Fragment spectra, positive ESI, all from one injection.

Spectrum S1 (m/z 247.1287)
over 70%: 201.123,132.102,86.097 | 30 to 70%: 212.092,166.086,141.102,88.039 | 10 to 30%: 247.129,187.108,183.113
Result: Likely formula C10H18N2O5 ([M+H]+, ion C10H19N2O5+). Likely class: Carboxylic acids and derivatives. Eluted at 0.7 min.
Ranked candidates for C10H18N2O5 [M+H]+: aspartylleucine, CC(C)CC(NC(=O)C(N)CC(=O)O)C(=O)O: 30% | Asp-Ile, CCC(C)C(NC(=O)C(N)CC(=O)O)C(=O)O: 23% | other: 47%
Peak formulas, by exact mass: 86.097 C5H12N+ | 88.039 C3H6NO2+ | 132.102 C6H14NO2+ | 141.102 C7H13N2O+ | 166.086 C9H12NO2+ loss of CH7NO3 | 183.113 C9H15N2O2+ loss of CH2O2 + H2O | 187.108 C8H15N2O3+ loss of C2H4O2 | 201.123 C9H17N2O3+ loss of CH2O2 | 212.092 C10H14NO4+ loss of H2O + NH3 | 247.129 C10H19N2O5+ (precursor)

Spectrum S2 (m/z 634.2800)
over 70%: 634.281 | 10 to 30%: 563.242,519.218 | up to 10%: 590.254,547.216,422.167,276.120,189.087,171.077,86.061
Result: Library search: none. No formula scored well. By mass alone: 86.061 C4H8NO+. Eluted at 0.8 min.

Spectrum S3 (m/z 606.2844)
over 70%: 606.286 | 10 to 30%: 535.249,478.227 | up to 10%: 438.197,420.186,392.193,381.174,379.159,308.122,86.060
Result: Best ion formula, uncertain: C25H41N7NaO9+. Eluted at 0.8 min.
Peak formulas, by exact mass: 86.060 C4H8NO+ | 308.122 C12H19N3NaO5+ | 420.186 C17H27N5NaO6+ | 606.286 C25H41N7NaO9+ (precursor)

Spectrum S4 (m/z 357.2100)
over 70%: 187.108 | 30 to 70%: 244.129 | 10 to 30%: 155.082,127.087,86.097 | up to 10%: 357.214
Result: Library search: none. No formula scored well. By mass alone: 155.082 C7H11N2O2+, 127.087 C6H11N2O+, 86.097 C5H12N+. Eluted at 0.9 min.

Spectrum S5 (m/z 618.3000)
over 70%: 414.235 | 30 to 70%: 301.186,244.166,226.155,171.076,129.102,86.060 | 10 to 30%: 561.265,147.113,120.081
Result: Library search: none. No formula scored well. By mass alone: 171.076 C7H11N2O3+, 147.113 C6H15N2O2+, 129.102 C6H13N2O+, 120.081 C8H10N+, 86.060 C4H8NO+. Eluted at 1.1 min.

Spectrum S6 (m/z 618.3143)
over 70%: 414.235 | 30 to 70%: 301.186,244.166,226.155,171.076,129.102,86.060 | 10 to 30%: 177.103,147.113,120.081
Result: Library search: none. No formula scored well. By mass alone: 171.076 C7H11N2O3+, 147.113 C6H15N2O2+, 129.102 C6H13N2O+, 120.081 C8H10N+, 86.060 C4H8NO+. Eluted at 1.2 min.

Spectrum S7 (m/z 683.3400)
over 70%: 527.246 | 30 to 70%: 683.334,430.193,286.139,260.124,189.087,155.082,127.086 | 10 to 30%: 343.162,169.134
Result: Likely formula C29H46N8O11 ([M+H]+, ion C29H47N8O11+). Eluted at 1.2 min.
Peak formulas, by exact mass: 127.086 C6H11N2O+ | 155.082 C7H11N2O2+ | 169.134 C9H17N2O+ | 189.087 C7H13N2O4+ | 260.124 C10H18N3O5+ | 286.139 C12H20N3O5+ | 430.193 C17H28N5O8+ | 527.246 C22H35N6O9+ | 683.334 C29H47N8O11+ (precursor)

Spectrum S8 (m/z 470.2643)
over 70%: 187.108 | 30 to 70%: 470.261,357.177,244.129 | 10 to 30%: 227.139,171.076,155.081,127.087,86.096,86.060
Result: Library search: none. No formula scored well. By mass alone: 171.076 C7H11N2O3+, 155.081 C7H11N2O2+, 127.087 C6H11N2O+, 86.096 C5H12N+, 86.060 C4H8NO+. Eluted at 1.4 min.

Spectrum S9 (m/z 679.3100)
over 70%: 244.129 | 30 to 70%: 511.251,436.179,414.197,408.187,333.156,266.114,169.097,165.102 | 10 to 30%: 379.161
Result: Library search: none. No formula scored well. By mass alone: 165.102 C9H13N2O+. Eluted at 1.5 min.

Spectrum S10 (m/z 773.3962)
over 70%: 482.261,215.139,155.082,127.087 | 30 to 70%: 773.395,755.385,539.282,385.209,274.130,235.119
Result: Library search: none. No formula scored well. Losses from the precursor: H2O to 755.385. By mass alone: 155.082 C7H11N2O2+, 127.087 C6H11N2O+. Eluted at 1.7 min.

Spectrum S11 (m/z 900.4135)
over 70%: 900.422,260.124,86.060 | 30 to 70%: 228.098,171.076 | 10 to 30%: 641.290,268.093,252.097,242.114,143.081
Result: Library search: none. No formula scored well. By mass alone: 171.076 C7H11N2O3+, 143.081 C6H11N2O2+, 86.060 C4H8NO+. Eluted at 1.8 min.

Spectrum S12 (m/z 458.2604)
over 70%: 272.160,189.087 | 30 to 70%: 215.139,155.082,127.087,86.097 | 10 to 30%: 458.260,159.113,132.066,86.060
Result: Likely formula C20H35N5O7 ([M+H]+, ion C20H36N5O7+). Eluted at 1.8 min.
Peak formulas, by exact mass: 86.060 C4H8NO+ | 86.097 C5H12N+ | 127.087 C6H11N2O+ | 132.066 C5H10NO3+ | 155.082 C7H11N2O2+ | 159.113 C7H15N2O2+ | 189.087 C7H13N2O4+ | 215.139 C10H19N2O3+ | 272.160 C12H22N3O4+ | 458.260 C20H36N5O7+ (precursor)

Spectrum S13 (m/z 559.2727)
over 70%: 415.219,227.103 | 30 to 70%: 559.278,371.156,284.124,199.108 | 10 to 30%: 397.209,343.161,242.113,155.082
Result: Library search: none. Candidate ion formulas, none certain: C23H39N6O10+, score 0.22. By mass alone: 155.082 C7H11N2O2+. Eluted at 1.9 min.

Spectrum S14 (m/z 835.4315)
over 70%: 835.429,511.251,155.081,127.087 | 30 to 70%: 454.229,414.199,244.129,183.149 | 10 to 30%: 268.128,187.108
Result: Likely formula C37H58N10O12 ([M+H]+, ion C37H59N10O12+). Eluted at 1.9 min.
Peak formulas, by exact mass: 127.087 C6H11N2O+ | 155.081 C7H11N2O2+ | 183.149 C10H19N2O+ | 187.108 C8H15N2O3+ | 244.129 C10H18N3O4+ | 268.128 C10H16N6O3+• | 835.429 C37H59N10O12+ (precursor)

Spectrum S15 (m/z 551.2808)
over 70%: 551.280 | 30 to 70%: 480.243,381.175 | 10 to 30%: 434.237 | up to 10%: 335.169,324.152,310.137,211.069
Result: Likely formula C23H40N6O8 ([M+Na]+, ion C23H40N6NaO8+). Eluted at 2.0 min.
Peak formulas, by exact mass: 310.137 C12H21N3NaO5+ | 434.237 C19H33N5NaO5+ | 480.243 C20H35N5NaO7+ loss of C3H5NO | 551.280 C23H40N6NaO8+ (precursor)

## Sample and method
Sample origin: Pseudomonas sp. 1606 and Bacillus
Acquired on: Q Exactive
Preparation in this study: Bacteria grown on solid KB agar; agar extracts analysed by LC-MS/MS on a Q Exactive.
Time: 48 h
Project: Pseud Bac interaction
